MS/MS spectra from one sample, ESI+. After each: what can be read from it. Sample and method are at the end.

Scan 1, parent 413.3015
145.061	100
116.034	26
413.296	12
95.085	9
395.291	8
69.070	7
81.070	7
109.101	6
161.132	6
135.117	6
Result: Likely formula C22H40N2O5 ([M+H]+, ion C22H41N2O5+). This scan alone may not settle the call. Confidence 0.73. Elutes at 378 s.
Peaks:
395.291 = C22H39N2O4+
161.132 = C12H17+
145.061 = C5H9N2O3+
135.117 = C10H15+
116.034 = C4H6NO3+
109.101 = C8H13+
95.085 = C7H11+
81.070 = C6H9+
69.070 = C5H9+

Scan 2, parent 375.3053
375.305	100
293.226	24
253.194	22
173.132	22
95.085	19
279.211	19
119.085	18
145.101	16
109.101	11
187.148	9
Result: Best ion formula, uncertain: C28H39+. Confidence 0.63. Elutes at 384 s.
Peaks:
375.305 = C28H39+ (precursor)
293.226 = C22H29+
279.211 = C21H27+
253.194 = C19H25+
187.148 = C14H19+
173.132 = C13H17+
145.101 = C11H13+
119.085 = C9H11+
109.101 = C8H13+
95.085 = C7H11+

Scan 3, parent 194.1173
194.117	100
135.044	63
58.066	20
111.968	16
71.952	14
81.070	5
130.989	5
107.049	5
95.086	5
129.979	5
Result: Likely formula C11H16NO2 ([M]+, ion C11H16NO2+). Confidence 0.79. Elutes at 382 s.
Peaks:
194.117 = C11H16NO2+ (precursor)
135.044 = C8H7O2+
107.049 = C7H7O+
95.086 = C7H11+
81.070 = C6H9+
58.066 = C3H8N+
Structure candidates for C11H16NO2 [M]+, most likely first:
(4-carboxyphenyl)methyl-trimethylazanium, C[N+](C)(C)Cc1ccc(C(=O)O)cc1, p=48%
(3-carboxyphenyl)methyl-trimethylazanium, C[N+](C)(C)Cc1cccc(C(=O)O)c1, p=3%
not listed, p=49%

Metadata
Species: Mus musculus
MS platform: Q Exactive
Material: stool
Latitude and longitude as deposited: 42.06 N, 87.67 W
Strain: C57BL/6N
Extract: methanol-water (1:1)
Method: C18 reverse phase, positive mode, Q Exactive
Sleep: ad libitum
Time: surgery
Treatment: BBS (control)
Project: ONR Primary - Stool
